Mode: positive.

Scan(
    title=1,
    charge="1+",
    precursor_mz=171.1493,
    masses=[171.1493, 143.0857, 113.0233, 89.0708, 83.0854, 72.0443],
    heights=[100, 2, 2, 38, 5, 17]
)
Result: Fragments: 89.0708 C3H9N2O+, 83.0854 C6H11+, 72.0443 C3H6NO+. Ion C9H19N2O+, likely [M+H]+ of C9H18N2O; structure open. Estimated probability 0.89. Retention 7.9 min.
Structure candidates for C9H18N2O [M+H]+, most likely first: 0.28 3-Cyclohexyl-1,1-dimethylurea, CN(C)C(=O)NC1CCCCC1; 0.72 something else

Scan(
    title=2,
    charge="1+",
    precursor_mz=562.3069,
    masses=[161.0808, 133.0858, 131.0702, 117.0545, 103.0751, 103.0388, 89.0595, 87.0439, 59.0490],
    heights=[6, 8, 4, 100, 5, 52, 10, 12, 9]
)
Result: Fragment formulas: 117.0545 C5H9O3+, 103.0388 C4H7O3+. Tentatively COC(=O)COCCOCCOCCOCCOCCOCCOCCOCCOCCOCC(=O)O (C23H44O14, [M+NH4]+). Class: Carboxylic acids and derivatives. Estimated probability 0.63. Retention 8.0 min.
Structure candidates for C23H44O14 [M+NH4]+, most likely first: 0.63 COC(=O)COCCOCCOCCOCCOCCOCCOCCOCCOCCOCC(=O)O; 0.37 something else

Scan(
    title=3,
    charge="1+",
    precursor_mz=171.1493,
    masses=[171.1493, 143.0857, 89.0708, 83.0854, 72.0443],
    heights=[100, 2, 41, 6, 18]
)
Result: Assigned ions: 89.0708 C3H9N2O+, 83.0854 C6H11+, 72.0443 C3H6NO+. Ion C9H19N2O+, likely [M+H]+ of C9H18N2O; structure open. Estimated probability 0.90. Retention 8.0 min.
Structure candidates for C9H18N2O [M+H]+, most likely first: 0.28 3-Cyclohexyl-1,1-dimethylurea, CN(C)C(=O)NC1CCCCC1; 0.72 something else

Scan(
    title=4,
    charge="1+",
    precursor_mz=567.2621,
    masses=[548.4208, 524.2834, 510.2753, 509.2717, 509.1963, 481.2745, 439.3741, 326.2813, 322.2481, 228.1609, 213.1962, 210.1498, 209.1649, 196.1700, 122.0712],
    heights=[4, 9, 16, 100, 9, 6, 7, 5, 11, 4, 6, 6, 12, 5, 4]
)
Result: Ion formula C23H44NaO14+; adduct and structure open. This ion alone may not settle the call. Retention 7.9 min.

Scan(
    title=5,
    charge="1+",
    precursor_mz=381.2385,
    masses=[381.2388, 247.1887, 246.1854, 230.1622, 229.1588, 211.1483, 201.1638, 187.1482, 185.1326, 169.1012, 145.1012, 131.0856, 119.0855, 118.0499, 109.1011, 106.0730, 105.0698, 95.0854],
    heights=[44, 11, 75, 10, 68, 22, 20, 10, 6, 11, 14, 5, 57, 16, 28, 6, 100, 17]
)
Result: Ranked ion formulas (unconfirmed): C20H33N2O5+, score 0.90. Assuming C20H33N2O5+: fragment formulas: 246.1854 C16H24NO+, 229.1588 C16H21O+, 105.0698 C8H9+. Retention 8.0 min.

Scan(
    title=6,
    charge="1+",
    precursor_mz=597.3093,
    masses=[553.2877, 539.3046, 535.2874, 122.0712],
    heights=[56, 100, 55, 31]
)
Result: Ion formula C25H50NaO14+; adduct and structure open. This ion alone may not settle the call. Retention 8.1 min.

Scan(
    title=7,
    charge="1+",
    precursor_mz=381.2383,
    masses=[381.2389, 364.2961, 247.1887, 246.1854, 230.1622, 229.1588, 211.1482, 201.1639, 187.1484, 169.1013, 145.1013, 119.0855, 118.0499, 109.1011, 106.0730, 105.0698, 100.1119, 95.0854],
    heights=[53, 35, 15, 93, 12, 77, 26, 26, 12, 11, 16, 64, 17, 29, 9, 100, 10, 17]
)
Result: Ranked ion formulas (unconfirmed): C20H33N2O5+, score 0.50. The first would be C20H32N2O5 as [M+H]+. Assuming C20H33N2O5+: fragment formulas: 246.1854 C16H24NO+, 229.1588 C16H21O+, 119.0855 C9H11+, 105.0698 C8H9+. Retention 8.1 min.

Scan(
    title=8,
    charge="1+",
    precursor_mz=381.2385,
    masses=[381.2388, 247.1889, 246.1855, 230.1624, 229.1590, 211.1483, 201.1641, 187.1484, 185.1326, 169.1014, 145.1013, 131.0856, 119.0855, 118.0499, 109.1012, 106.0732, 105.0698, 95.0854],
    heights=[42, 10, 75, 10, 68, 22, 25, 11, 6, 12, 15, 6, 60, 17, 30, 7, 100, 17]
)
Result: Ranked ion formulas (unconfirmed): C20H33N2O5+, score 0.64. The first would be C20H32N2O5 as [M+H]+. Assuming C20H33N2O5+: peaks explained: 246.1855 C16H24NO+, 229.1590 C16H21O+, 201.1641 C15H21+, 119.0855 C9H11+, 109.1012 C8H13+, 105.0698 C8H9+. Retention 7.9 min.

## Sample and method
Source given for the study: environmental samples
Acquired on: Q Exactive
Preparation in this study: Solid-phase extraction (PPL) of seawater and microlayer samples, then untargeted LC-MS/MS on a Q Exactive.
Run details: material: total organic matter; extract: solid-phase extraction (PPL); setting: seaspray mesocosm
Study: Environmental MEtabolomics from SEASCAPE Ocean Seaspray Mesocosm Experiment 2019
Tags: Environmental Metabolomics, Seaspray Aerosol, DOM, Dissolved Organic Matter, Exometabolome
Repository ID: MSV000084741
